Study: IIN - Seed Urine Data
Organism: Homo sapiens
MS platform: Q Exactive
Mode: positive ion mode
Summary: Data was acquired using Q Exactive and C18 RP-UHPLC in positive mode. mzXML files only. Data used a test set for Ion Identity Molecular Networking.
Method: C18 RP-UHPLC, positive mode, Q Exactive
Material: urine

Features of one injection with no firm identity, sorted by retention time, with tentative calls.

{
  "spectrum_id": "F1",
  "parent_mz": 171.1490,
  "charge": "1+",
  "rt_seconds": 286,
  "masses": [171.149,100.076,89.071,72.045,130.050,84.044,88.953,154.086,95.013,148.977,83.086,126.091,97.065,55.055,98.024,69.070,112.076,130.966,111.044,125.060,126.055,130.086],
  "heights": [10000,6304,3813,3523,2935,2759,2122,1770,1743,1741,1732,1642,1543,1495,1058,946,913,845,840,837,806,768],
  "ion": ["C9H19N2O+ (precursor)","C5H10NO+","C3H9N2O+","C3H6NO+","","C4H6NO+","","","","","C6H11+","C7H12NO+","C6H9O+","C4H7+","","C5H9+","C6H10NO+","","","","",""]
}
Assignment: Ion C9H19N2O+, likely [M+H]+ of C9H18N2O; structure open.

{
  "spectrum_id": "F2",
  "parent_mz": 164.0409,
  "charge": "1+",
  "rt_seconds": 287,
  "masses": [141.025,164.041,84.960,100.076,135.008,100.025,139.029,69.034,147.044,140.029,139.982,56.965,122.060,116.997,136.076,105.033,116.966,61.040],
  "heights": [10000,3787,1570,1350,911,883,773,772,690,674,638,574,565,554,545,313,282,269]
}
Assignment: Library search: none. No confident formula.

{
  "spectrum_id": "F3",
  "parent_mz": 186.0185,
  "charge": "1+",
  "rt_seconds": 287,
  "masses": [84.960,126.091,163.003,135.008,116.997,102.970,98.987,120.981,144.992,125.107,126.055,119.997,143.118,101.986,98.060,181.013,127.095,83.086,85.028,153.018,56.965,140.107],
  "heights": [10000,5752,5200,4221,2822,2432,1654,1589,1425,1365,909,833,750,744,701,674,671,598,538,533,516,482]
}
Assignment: Best ion formula, uncertain: C10H4NO3+. May be an in-source fragment. Some main peaks are unassigned, so the spectrum may be mixed.

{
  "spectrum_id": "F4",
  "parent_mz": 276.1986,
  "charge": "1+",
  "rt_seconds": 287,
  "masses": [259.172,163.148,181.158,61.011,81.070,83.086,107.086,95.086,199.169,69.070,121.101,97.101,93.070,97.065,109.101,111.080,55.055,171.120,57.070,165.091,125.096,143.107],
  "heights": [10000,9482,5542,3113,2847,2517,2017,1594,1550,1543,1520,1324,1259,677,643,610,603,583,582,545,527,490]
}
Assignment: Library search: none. Formula candidates: C14H30NO2S+, score 0.87. Top candidate: [M+H]+ of C14H29NO2S. Under C14H30NO2S+: fragment formulas: 259.172 C14H27O2S+, 199.169 C12H23O2+, 181.158 C12H21O+, 171.120 C10H19S+, 163.148 C12H19+, 143.107 C8H15O2+, 125.096 C8H13O+, 121.101 C9H13+, 111.080 C7H11O+, 109.101 C8H13+, 107.086 C8H11+, 97.101 C7H13+, 97.065 C6H9O+, 95.086 C7H11+, 93.070 C7H9+, 83.086 C6H11+, 81.070 C6H9+, 69.070 C5H9+, 61.011 C2H5S+, 57.070 C4H9+, 55.055 C4H7+. Precursor loses NH3 to 259.172.

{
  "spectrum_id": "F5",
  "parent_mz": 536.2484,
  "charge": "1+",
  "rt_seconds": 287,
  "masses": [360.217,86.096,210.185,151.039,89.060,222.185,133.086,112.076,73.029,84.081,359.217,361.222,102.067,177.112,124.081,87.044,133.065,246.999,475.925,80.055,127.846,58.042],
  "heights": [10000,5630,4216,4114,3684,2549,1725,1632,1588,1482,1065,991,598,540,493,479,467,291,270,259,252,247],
  "ion": ["C21H30NO4+","C5H12N+","C13H24NO+","C8H7O3+","C4H9O2+","C14H24NO+","C6H13O3+","C6H10NO+","C3H5O2+","C5H10N+","","","","C8H17O4+","","C4H7O2+","C9H9O+","","","","",""]
}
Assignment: Ion C27H38NO10+, likely [M+H]+ of C27H37NO10; structure open.

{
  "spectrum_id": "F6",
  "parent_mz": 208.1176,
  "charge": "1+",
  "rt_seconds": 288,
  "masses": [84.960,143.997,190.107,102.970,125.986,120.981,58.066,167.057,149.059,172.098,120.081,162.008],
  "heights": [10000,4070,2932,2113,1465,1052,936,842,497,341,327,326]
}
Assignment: Best ion formula, uncertain: C8H18NO5+. This ion alone may not settle the call. Some main peaks are unassigned, so the spectrum may be mixed.

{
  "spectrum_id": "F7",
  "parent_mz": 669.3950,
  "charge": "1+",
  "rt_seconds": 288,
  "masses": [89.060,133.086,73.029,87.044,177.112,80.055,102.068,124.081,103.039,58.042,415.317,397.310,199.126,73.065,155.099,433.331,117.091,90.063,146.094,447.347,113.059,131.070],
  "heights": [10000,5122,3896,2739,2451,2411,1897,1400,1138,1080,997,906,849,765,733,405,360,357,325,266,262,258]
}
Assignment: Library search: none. No confident formula. Low-mass fragments fit 133.086 C6H13O3+, 103.039 C4H7O3+, 89.060 C4H9O2+, 87.044 C4H7O2+, 73.065 C4H9O+, 73.029 C3H5O2+. Often a marker: 133.086 (polyethylene glycol unit), 89.060 (polyethylene glycol unit); isomers are possible.

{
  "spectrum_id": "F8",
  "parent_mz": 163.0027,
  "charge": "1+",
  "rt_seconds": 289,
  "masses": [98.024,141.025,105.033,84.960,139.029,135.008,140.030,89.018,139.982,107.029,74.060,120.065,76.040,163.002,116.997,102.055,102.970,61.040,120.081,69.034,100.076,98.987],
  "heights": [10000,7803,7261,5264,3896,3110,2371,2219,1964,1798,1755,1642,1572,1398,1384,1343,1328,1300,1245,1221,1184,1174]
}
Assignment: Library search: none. No confident formula. Precursor loses CO to 135.008, CH2O2 to 116.997, CH2O2 + H2O to 98.987. Low-mass fragments fit 98.024 C4H4NO2+.

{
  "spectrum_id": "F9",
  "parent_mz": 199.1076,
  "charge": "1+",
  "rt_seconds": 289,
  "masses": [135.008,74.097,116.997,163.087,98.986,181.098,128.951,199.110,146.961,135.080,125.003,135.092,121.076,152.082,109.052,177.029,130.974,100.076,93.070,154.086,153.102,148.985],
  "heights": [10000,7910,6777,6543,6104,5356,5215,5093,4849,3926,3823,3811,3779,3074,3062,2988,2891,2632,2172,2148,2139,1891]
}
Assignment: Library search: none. No confident formula. Precursor loses H2O to 181.098, 2 H2O to 163.087, CH3NO to 154.086, CH2O2 + H2O to 135.092. Low-mass fragments fit 153.102 C8H13N2O+, 135.092 C8H11N2+, 121.076 C7H9N2+, 100.076 C5H10NO+, 93.070 C7H9+, 74.097 C4H12N+.

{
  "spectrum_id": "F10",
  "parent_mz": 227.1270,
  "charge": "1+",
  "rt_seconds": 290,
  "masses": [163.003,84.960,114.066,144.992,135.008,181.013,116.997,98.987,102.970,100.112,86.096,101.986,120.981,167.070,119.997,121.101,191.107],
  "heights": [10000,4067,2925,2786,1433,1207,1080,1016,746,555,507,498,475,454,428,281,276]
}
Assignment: Best ion formula, uncertain: C12H19O4+. The call may need more than this one scan. Some main peaks are unassigned, so the spectrum may be mixed.

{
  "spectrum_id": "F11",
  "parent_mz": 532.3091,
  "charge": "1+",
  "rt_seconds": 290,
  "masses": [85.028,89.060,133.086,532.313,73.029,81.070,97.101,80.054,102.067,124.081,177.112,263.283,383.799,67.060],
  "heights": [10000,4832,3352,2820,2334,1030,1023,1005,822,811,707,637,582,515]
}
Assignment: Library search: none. Formula candidates: C24H47NNaO10+, score 0.44; C26H46NO10+, score 0.14. Low-mass fragments fit 133.086 C6H13O3+, 97.101 C7H13+, 89.060 C4H9O2+, 85.028 C4H5O2+, 81.070 C6H9+, 73.029 C3H5O2+. Often a marker: 133.086 (polyethylene glycol unit), 89.060 (polyethylene glycol unit); isomers are possible.

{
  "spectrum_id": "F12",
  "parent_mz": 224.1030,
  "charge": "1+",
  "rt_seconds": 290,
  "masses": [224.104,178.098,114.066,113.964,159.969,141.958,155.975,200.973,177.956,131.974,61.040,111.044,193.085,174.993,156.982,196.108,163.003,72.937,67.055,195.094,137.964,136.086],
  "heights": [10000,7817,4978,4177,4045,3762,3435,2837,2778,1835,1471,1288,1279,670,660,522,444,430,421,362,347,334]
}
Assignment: Best ion formula, uncertain: C10H14N3O3+. The call may need more than this one scan.

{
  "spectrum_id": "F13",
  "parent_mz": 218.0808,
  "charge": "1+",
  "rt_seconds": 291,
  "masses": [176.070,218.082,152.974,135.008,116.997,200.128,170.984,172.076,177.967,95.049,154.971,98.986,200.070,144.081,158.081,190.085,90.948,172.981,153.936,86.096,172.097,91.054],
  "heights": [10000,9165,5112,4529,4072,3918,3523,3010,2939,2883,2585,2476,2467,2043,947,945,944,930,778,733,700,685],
  "ion": ["C10H10NO2+","C12H12NO3+ (precursor)","","","","","","C11H10NO+","","C6H7O+","","","C12H10NO2+","C10H10N+","","C11H12NO2+","","","","","","C7H7+"]
}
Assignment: Best ion formula, uncertain: C12H12NO3+. The call may need more than this one scan.

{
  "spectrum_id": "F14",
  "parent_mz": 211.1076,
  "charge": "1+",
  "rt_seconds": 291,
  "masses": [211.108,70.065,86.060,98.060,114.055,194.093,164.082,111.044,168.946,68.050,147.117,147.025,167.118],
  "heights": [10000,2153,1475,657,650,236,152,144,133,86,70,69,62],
  "ion": ["C10H15N2O3+ (precursor)","C4H8N+","C4H8NO+","C5H8NO+","C5H8NO2+","","","C6H7O2+","","","","",""]
}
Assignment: Tentatively Cyclic-Pro-hyp, O=C1C2CC(O)CN2C(=O)C2CCCN12 or a related isomer (C10H14N2O3, [M+H]+). Class: Carboxylic acids and derivatives.
Possible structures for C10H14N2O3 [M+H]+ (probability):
Cyclic-Pro-hyp, O=C1C2CC(O)CN2C(=O)C2CCCN12 61%
something else 39%

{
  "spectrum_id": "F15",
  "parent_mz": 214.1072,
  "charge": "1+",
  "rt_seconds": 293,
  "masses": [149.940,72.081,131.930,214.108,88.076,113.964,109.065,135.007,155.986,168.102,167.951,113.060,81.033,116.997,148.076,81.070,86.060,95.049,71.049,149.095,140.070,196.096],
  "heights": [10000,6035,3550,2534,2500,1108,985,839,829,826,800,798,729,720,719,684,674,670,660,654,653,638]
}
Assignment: Best ion formula, uncertain: C10H16NO4+. This scan alone may not settle the call.

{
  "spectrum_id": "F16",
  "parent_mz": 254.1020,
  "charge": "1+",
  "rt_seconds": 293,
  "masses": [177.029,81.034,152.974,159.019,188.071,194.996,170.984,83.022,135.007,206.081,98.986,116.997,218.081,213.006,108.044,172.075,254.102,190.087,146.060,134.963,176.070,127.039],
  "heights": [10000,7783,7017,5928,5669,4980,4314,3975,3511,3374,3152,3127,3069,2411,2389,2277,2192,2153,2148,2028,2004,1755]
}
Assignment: Likely calcium adduct ion: CaC6H20N3O5+.

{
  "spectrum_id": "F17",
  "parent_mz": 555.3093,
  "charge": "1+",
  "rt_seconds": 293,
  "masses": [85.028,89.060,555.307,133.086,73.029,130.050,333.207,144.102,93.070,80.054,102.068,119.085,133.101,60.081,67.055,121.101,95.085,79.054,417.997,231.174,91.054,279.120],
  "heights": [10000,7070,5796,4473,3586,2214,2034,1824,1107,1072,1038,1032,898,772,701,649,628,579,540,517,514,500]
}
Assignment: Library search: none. Formula candidates: C28H47N2O7S+, score 0.19. Low-mass fragments fit 144.102 C7H14NO2+, 133.101 C10H13+, 133.086 C6H13O3+, 130.050 C5H8NO3+, 121.101 C9H13+, 119.085 C9H11+, 95.085 C7H11+, 93.070 C7H9+, 91.054 C7H7+, 89.060 C4H9O2+, 85.028 C4H5O2+, 79.054 C6H7+, 73.029 C3H5O2+, 67.055 C5H7+, 60.081 C3H10N+. Often a marker: 133.086 (polyethylene glycol unit), 89.060 (polyethylene glycol unit), 85.028 (the acylcarnitine marker); isomers are possible.

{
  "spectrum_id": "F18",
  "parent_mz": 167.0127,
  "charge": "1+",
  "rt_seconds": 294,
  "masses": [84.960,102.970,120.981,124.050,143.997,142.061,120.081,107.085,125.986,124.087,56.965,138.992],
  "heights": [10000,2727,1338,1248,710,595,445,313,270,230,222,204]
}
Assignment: Likely inorganic or metal-containing ion. This scan alone may not settle the call.

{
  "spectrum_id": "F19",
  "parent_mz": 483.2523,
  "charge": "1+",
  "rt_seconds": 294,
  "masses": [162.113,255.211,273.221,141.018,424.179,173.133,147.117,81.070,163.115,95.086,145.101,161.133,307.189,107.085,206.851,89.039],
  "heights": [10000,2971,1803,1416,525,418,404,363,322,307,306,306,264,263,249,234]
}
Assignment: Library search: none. Formula candidates: C24H39N2O6S+, score 0.22. Low-mass fragments fit 162.113 C7H16NO3+.

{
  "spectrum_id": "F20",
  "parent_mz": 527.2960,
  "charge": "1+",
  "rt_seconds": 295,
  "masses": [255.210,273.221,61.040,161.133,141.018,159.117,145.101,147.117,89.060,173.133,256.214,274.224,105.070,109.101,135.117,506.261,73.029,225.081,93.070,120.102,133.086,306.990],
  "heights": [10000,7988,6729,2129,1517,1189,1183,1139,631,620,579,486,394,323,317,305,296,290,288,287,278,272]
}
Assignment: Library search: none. Formula candidates: C26H43N2O9+, score 0.37. Low-mass fragments fit 173.133 C13H17+, 161.133 C12H17+, 159.117 C12H15+, 147.117 C11H15+, 145.101 C11H13+, 89.060 C4H9O2+.

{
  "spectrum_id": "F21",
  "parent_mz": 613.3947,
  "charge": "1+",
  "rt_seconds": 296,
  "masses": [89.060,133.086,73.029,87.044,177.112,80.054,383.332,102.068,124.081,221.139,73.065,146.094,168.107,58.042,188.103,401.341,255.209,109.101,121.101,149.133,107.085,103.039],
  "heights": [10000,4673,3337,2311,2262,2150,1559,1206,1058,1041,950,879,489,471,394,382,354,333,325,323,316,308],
  "ion": ["C4H9O2+","C6H13O3+","C3H5O2+","C4H7O2+","C8H17O4+","","C27H43O+","","","C10H21O5+","C4H9O+","","","","","","","","","","",""]
}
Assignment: Ion formula C33H57O10+; adduct and structure open. Class: Steroids and steroid derivatives. This scan alone may not settle the call.

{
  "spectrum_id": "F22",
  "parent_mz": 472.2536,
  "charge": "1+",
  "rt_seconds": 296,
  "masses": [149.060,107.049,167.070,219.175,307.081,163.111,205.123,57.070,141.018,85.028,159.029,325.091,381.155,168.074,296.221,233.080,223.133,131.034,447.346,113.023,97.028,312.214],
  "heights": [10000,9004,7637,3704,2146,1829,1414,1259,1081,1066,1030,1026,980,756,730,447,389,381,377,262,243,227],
  "ion": ["C9H9O2+","C7H7O+","C9H11O3+","C15H23O+","","C11H15O+","C13H17O2+","C4H9+","C6H5O4+","C4H5O2+","C6H7O5+","","","","C17H30NO3+","C13H13O4+","","","","","",""]
}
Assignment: Ion C23H38NO9+, likely [M+NH4]+ of C23H34O9; structure open.
Possible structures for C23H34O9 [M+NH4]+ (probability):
CC(C)(C)c1cc(CCC(=O)OC2OC(C(=O)O)C(O)C(O)C2O)cc(C(C)(C)C)c1O (in silico) 19%
something else 81%
